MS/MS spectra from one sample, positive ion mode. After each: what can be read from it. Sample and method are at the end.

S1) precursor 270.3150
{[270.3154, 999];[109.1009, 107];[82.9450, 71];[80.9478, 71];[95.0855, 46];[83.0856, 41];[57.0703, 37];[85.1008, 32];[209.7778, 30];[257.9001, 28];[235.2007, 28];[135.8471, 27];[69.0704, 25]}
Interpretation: The ion is C18H40N+. Eluted at 247 s.

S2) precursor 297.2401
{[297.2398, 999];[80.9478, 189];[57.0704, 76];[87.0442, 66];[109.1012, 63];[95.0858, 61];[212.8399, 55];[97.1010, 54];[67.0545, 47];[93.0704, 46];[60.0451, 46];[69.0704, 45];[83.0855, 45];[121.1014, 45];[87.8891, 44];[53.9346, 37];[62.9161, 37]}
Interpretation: No confident formula. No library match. Eluted at 298 s.

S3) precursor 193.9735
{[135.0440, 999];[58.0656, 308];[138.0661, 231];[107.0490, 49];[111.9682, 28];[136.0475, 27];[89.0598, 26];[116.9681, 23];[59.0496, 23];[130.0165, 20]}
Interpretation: No confident formula. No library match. Eluted at 219 s.

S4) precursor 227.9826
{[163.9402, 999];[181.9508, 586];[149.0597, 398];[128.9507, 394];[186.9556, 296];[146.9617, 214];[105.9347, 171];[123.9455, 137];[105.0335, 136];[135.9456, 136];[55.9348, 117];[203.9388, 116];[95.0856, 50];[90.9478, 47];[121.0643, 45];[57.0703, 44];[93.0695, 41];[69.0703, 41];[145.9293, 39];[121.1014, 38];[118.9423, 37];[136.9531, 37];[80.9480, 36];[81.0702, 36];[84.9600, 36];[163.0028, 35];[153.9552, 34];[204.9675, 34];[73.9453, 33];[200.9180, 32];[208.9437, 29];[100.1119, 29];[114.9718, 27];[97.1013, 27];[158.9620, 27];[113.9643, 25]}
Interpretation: Likely inorganic or metal-containing ion. Eluted at 39 s.

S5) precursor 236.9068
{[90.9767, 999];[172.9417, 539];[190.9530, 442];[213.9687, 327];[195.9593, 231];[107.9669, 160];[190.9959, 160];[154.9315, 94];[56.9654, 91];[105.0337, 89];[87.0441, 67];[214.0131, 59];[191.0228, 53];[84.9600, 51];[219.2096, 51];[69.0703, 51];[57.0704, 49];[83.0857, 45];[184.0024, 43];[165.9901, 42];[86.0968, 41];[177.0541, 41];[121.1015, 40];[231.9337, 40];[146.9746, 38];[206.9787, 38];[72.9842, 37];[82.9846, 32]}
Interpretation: Likely inorganic or metal-containing ion. Eluted at 17 s.

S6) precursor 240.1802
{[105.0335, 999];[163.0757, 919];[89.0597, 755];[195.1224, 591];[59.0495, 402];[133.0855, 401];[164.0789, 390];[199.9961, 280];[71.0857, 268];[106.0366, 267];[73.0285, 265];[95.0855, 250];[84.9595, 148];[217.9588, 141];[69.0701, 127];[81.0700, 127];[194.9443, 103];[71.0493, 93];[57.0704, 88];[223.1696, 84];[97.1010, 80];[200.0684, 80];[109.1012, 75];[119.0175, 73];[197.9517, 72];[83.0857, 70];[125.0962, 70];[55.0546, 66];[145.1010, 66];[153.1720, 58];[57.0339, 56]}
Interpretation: Best ion formula, uncertain: C10H26NO5+. Eluted at 29 s.

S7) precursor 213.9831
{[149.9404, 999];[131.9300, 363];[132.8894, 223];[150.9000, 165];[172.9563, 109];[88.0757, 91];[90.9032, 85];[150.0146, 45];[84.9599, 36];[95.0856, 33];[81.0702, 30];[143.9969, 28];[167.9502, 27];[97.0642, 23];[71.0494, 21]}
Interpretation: Likely inorganic or metal-containing ion. Eluted at 188 s.

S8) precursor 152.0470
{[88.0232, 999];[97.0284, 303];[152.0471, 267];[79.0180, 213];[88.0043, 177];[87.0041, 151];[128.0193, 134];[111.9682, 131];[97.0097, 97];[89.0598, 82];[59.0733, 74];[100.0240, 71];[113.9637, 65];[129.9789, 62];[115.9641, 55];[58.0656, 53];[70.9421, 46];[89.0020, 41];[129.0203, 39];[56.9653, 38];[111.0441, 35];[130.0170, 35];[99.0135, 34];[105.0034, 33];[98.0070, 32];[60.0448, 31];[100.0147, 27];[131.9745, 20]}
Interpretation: No confident formula. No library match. Eluted at 158 s.

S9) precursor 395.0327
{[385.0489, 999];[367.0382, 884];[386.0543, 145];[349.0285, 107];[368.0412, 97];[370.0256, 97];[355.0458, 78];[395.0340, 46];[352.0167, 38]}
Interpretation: Precursor loses CO to 367.0382, CH2O2 to 349.0285. No confident formula. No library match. Eluted at 157 s.

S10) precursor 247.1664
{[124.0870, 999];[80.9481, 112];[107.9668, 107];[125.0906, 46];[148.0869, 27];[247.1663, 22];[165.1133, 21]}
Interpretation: Best ion formula, uncertain: C12H19N6+. Another ion of the same compound would help confirm this. Eluted at 345 s.
Fragment ions: 247.1663 C12H19N6+ precursor | 124.0870 C6H10N3+

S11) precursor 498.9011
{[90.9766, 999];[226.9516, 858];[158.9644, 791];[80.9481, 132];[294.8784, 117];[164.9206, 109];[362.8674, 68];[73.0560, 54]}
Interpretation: Probably not a sample metabolite as such: salt cluster ion, C7H3O10F6Na6+. Eluted at 17 s.

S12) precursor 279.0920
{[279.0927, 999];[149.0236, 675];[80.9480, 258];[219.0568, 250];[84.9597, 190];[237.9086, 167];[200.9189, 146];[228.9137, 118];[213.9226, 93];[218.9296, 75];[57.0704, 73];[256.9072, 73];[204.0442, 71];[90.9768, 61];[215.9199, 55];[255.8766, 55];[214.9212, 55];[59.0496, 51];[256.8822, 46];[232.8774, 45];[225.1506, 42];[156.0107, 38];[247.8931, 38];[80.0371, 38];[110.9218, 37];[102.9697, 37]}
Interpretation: No confident formula. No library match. Eluted at 94 s.

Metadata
Species: Leptospira
Acquired on: Q Exactive
Preparation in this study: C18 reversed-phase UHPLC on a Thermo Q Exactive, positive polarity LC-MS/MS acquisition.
Study design: Leptospira was grown in two media (EMJH and a second medium, MM) and sampled after different cultivation times to determine how long cultivation is needed to detect enough molecules by mass spectrometry. Runs include a solvent blank, a standard mix and resuspension samples.
Method: C18 RP-UHPLC Q Exactive positive mode
Accession: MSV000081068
